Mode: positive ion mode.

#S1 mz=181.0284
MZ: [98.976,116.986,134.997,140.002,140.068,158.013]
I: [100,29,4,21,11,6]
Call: Likely calcium adduct ion: CaC6H9N2O2+. (p = 0.89). tR 9.9 min. Collision energy 30.

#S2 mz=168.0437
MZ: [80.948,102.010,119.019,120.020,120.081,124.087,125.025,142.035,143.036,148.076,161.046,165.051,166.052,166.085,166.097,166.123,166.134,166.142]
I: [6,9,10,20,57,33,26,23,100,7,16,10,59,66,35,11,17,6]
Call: Ion formula C3H10N3O3S+; adduct and structure open. This scan alone may not settle the call. Some main peaks are unassigned, so the spectrum may be mixed. tR 9.9 min. Collision energy 30.

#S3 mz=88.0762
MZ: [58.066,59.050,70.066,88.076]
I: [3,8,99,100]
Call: Ion C4H10NO+, likely [M+H]+ of C4H9NO; structure open. (p = 0.86). tR 9.9 min. Collision energy 30.
Possible structures for C4H9NO [M+H]+ (probability): 3-aminobut-3-en-2-ol, C=C(N)C(C)O, p=0.12; 1-aminobut-3-en-1-ol, C=CCC(N)O, p=0.04; 2-methylazetidin-2-ol, CC1(O)CCN1, p=0.04; something else, p=0.80
Fragment ions: 59.050 = C3H7O+; 70.066 = C4H8N+; 88.076 = C4H10NO+ (precursor)

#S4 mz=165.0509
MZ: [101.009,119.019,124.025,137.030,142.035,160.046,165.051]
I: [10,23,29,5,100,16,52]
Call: Likely magnesium adduct ion: MgC6H9N2O2+. (p = 0.94). tR 9.9 min. Collision energy 30.

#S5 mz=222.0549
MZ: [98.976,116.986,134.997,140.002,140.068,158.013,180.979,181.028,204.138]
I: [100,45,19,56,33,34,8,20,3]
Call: Likely calcium adduct ion: CaC8H12N3O2+. (p = 0.70). tR 9.9 min. Collision energy 30.

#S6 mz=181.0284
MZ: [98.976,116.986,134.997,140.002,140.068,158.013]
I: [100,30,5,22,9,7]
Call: Likely calcium adduct ion: CaC6H9N2O2+. (p = 0.89). tR 9.9 min. Collision energy 30.

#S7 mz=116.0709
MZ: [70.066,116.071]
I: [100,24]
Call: Best structure, with high confidence: Proline, O=C(O)C1CCCN1 (C5H9NO2, [M+H]+). This scan alone may not settle the call. (p = 0.90). tR 9.9 min. Collision energy 30.
Possible structures for C5H9NO2 [M+H]+ (probability): Proline, O=C(O)C1CCCN1, p=0.90; something else, p=0.10
Fragment ions: 70.066 = C4H8N+ pyrrolinium (proline/pyrrolidine immonium); 116.071 = C5H10NO2+ (precursor)

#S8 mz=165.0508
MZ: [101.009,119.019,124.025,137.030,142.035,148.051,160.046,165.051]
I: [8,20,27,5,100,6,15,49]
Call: Likely magnesium adduct ion: MgC6H9N2O2+. (p = 0.94). tR 10.0 min. Collision energy 30.

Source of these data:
Source: Mus musculus
Instrument: Thermo Q Exactive HF-X Orbitrap
Run details: treatment: fasting 18 h; extract: acetonitrile/methanol/water 4/4/2; method: HILIC positive mode; material: Liver; genotype: hepatic Pptc7 knockout
Dataset: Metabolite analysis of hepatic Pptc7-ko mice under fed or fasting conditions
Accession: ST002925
